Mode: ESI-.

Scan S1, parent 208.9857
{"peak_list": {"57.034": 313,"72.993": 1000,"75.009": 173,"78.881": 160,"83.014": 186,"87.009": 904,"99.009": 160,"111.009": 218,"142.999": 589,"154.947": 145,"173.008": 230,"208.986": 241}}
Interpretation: Neutral losses: HCl to 173.008. Fragment formulas: 142.999 C5H3O5-, 87.009 C3H3O3-, 72.993 C2HO3-. Ion formula probably C6H6ClO6-. Confidence 0.59. Retention time: 6.7 min. Collision energy 40.
Structure candidates, most likely first: O=C1OC(Cl)(C(O)CO)C(O)=C1O as [M-H]- (0.08); O=C1OC(C(O)CO)C(OCl)=C1O as [M-H]- (in silico) (0.04); Dehydroascorbic acid, O=C1OC(C(O)CO)C(=O)C1=O as [M+Cl]- (0.03); none of these (0.85)

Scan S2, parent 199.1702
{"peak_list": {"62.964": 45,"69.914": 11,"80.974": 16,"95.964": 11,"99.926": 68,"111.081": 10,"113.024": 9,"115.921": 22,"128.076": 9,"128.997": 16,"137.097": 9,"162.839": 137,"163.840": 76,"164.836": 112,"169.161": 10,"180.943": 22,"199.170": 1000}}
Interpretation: The ion is C12H23O2-. Retention time: 6.7 min. Collision energy 40.

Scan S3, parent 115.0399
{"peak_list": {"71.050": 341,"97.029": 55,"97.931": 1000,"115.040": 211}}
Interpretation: Neutral losses: CO2 to 71.050. Likely formula C5H8O3 ([M-H]-, ion C5H7O3-). The spectrum may be mixed. Retention time: 6.7 min. Collision energy 40.

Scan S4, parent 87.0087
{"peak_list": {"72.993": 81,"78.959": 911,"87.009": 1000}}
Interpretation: The ion is C3H3O3-. Possibly formed in the source. The spectrum may be mixed. Retention time: 6.7 min. Collision energy 40.

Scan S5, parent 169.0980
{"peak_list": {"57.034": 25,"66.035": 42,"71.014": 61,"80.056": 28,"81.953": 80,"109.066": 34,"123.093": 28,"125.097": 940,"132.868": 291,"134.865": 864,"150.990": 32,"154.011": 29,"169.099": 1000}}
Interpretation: Ion formula probably C8H13N2O2-. The call may need more than this one scan. Retention time: 6.7 min. Collision energy 40.

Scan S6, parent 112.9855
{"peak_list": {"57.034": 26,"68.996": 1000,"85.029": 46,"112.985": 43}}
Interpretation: Neutral losses: CO2 to 68.996. [M-H]- of C2HF3O2, probably Trifluoroacetic acid, O=C(O)C(F)(F)F. Confidence 0.82. Retention time: 6.8 min. Collision energy 40.
Structure candidates for C2HF3O2 [M-H]-, most likely first: Trifluoroacetic acid, O=C(O)C(F)(F)F (0.82); none of these (0.18)

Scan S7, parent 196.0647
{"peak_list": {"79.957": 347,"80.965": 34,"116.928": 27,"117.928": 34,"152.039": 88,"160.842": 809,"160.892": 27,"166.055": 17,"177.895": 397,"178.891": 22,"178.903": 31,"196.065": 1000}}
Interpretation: The ion is C6H14NO4S-. Retention time: 6.8 min. Collision energy 40.

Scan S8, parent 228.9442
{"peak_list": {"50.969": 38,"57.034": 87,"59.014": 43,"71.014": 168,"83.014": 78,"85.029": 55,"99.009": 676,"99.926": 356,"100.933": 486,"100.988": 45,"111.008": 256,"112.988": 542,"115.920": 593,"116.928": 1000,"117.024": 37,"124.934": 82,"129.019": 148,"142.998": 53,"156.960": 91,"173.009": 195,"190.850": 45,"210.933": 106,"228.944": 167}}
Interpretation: Reads as inorganic or metal-containing ion. Confidence 0.80. The spectrum may be mixed. Retention time: 6.8 min. Collision energy 40.

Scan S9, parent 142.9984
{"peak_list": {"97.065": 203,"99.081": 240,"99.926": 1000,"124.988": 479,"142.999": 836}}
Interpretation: Neutral losses: H2O to 124.988. Ion formula probably C5H3O5-. The spectrum may be mixed. Retention time: 6.8 min. Collision energy 40.

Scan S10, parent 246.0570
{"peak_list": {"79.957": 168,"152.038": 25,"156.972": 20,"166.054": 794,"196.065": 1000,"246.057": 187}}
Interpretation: Formula candidates: C7H17ClNO4S- (score 0.31, explains 79%); C6H17NO5PS- (score 0.29, explains 84%). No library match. Retention time: 6.8 min. Collision energy 40.

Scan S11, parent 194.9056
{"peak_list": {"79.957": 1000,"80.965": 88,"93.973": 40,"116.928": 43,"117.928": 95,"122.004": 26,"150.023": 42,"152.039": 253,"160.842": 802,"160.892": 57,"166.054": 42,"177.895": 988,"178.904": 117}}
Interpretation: Reads as inorganic or metal-containing ion. Confidence 0.80. Retention time: 6.8 min. Collision energy 40.

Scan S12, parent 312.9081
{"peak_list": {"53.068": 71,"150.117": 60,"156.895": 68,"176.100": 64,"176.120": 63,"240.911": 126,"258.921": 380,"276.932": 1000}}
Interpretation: Reads as silver adduct ion (AgC8H4N3O2S-). Confidence 0.55. Retention time: 6.8 min. Collision energy 40.

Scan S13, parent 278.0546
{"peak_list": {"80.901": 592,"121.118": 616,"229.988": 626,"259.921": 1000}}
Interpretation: Ion formula probably C8H13N3O6P-. Some main peaks are unassigned, so the spectrum may be mixed. Retention time: 6.8 min. Collision energy 40.

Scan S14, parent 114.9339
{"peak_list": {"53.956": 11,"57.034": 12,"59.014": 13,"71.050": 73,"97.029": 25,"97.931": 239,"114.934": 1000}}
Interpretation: No formula scored well. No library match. The spectrum may be mixed. Retention time: 6.8 min. Collision energy 40.

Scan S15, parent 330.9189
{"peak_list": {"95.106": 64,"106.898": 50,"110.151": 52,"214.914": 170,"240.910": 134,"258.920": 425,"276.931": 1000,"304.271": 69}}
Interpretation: Reads as inorganic or metal-containing ion. Confidence 0.80. Retention time: 6.8 min. Collision energy 40.

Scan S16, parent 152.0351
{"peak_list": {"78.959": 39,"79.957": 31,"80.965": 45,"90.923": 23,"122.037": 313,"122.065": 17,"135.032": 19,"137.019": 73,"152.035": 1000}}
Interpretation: Likely formula C7H7NO3 ([M-H]-, ion C7H6NO3-). Retention time: 6.8 min. Collision energy 40.

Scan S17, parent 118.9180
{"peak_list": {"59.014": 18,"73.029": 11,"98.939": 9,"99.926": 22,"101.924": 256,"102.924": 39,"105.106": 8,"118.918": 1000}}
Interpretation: Reads as inorganic or metal-containing ion. Confidence 0.80. The spectrum may be mixed. Retention time: 6.8 min. Collision energy 40.

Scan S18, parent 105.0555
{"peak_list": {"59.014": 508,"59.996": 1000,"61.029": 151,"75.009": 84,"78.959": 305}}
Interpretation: Neutral losses: C2H6O to 59.014. The ion is C4H9O3-. Some main peaks are unassigned, so the spectrum may be mixed. Retention time: 6.8 min. Collision energy 40.

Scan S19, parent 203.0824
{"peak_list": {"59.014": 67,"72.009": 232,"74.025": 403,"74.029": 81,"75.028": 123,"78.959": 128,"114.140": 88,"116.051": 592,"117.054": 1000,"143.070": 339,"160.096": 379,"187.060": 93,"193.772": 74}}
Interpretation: The ion is C11H11N2O2-. A better scan would help confirm this. Some main peaks are unassigned, so the spectrum may be mixed. Retention time: 6.8 min. Collision energy 40.

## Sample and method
MS platform: Thermo Q Exactive HF-X Orbitrap
Study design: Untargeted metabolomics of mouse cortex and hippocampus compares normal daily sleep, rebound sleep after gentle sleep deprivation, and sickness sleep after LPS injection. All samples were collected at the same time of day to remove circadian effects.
Method: data-dependent MS/MS, negative mode
Run type: pooled QC
This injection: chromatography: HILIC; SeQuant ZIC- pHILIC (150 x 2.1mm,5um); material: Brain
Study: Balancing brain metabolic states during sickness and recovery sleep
